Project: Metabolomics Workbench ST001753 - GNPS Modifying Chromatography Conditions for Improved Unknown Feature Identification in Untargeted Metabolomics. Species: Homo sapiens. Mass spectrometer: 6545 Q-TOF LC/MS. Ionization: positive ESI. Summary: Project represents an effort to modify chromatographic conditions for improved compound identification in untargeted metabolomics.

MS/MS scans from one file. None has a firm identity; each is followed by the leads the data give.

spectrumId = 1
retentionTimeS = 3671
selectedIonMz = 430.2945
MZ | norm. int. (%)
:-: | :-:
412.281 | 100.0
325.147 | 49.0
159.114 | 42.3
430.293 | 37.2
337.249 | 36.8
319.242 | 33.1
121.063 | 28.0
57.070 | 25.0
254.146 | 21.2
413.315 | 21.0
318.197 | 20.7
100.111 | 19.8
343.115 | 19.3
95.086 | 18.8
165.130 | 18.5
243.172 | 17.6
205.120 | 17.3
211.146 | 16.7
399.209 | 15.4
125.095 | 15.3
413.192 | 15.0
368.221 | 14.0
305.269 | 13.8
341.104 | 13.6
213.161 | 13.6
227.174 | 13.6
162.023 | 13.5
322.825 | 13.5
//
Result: Best ion formula, uncertain: C26H40NO4+. Much of the strong signal is not assigned to this ion.

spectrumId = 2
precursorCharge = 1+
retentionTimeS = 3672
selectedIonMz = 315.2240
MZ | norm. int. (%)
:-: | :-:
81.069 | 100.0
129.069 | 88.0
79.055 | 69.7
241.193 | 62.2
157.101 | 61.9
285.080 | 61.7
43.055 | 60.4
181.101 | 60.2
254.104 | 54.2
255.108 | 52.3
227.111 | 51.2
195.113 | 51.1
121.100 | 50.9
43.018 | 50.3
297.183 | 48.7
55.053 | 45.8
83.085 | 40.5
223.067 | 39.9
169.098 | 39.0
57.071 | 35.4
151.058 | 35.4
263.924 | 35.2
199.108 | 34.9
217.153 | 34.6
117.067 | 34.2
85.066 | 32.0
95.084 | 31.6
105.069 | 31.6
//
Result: Low-mass fragments fit 105.069 C8H9+, 83.085 C6H11+, 81.069 C6H9+, 79.055 C6H7+, 57.071 C4H9+, 43.055 C3H7+, 43.018 C2H3O+.

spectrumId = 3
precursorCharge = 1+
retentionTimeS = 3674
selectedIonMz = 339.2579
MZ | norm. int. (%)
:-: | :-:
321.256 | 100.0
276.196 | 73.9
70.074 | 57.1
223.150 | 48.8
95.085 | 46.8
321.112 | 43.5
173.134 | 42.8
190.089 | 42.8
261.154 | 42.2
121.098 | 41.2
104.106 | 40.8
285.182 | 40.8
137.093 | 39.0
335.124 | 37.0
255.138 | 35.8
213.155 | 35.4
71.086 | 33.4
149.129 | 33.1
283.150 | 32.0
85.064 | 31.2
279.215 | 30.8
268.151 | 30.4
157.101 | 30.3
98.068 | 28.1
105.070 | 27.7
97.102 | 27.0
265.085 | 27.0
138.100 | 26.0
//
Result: Low-mass fragments fit 105.070 C8H9+, 95.085 C7H11+, 71.086 C5H11+.

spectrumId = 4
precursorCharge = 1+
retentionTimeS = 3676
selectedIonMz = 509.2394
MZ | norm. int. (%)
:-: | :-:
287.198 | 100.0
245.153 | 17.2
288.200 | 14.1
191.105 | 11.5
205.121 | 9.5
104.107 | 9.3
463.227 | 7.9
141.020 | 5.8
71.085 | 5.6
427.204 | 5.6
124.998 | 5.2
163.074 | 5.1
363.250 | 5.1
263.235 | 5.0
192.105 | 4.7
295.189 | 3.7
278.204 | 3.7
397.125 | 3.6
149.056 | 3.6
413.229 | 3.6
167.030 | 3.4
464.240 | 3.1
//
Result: Low-mass fragments fit 104.107 C5H14NO+, 71.085 C5H11+.

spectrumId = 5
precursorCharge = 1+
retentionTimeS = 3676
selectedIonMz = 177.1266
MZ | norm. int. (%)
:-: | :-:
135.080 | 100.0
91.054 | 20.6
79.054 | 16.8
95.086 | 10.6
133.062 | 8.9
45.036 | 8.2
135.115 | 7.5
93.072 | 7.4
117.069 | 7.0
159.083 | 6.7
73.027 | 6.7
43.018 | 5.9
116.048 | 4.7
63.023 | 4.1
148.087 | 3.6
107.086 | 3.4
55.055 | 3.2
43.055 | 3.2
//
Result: Ion C12H17O+, likely [M+H]+ of C12H16O; structure open. Confidence 0.81.
Annotated peaks: m/z 43.018 C2H3O+ | m/z 63.023 C5H3+ | m/z 79.054 C6H7+ | m/z 91.054 C7H7+ | m/z 95.086 C7H11+ | m/z 117.069 C9H9+ | m/z 135.080 C9H11O+

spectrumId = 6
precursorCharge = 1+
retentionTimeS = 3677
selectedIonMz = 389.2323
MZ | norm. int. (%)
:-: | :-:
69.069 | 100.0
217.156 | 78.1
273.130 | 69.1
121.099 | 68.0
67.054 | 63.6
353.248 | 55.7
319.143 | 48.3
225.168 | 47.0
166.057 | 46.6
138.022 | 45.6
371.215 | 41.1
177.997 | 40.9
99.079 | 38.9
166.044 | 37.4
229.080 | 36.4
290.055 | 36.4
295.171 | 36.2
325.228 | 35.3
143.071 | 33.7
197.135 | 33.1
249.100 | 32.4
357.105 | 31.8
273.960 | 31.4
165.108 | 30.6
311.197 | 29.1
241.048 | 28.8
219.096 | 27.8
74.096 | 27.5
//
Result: Low-mass fragments fit 74.096 C4H12N+, 69.069 C5H9+, 67.054 C5H7+.

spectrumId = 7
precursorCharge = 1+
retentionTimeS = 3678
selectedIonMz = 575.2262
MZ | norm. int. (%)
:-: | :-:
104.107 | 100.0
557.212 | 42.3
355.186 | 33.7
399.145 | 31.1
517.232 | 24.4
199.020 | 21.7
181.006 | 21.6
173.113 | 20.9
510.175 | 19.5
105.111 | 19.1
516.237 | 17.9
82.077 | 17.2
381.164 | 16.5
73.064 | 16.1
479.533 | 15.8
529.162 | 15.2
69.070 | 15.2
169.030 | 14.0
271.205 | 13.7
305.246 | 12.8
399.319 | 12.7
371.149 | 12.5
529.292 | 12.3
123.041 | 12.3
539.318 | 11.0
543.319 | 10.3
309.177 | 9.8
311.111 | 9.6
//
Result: Low-mass fragments fit 104.107 C5H14NO+, 69.070 C5H9+. Often a marker: 104.107 (choline); isomers are possible.

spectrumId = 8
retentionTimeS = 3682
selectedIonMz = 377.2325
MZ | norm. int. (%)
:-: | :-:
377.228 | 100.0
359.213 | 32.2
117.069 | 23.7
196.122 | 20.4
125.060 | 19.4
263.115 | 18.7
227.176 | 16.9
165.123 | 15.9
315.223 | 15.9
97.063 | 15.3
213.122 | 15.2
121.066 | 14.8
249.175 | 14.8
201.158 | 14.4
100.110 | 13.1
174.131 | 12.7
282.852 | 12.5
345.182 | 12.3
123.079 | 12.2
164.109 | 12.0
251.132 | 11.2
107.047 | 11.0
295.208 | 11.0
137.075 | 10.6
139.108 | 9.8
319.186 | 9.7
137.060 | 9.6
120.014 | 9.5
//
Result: Low-mass fragments fit 165.123 C6H17N2O3+, 137.060 C8H9O2+, 125.060 C7H9O2+.
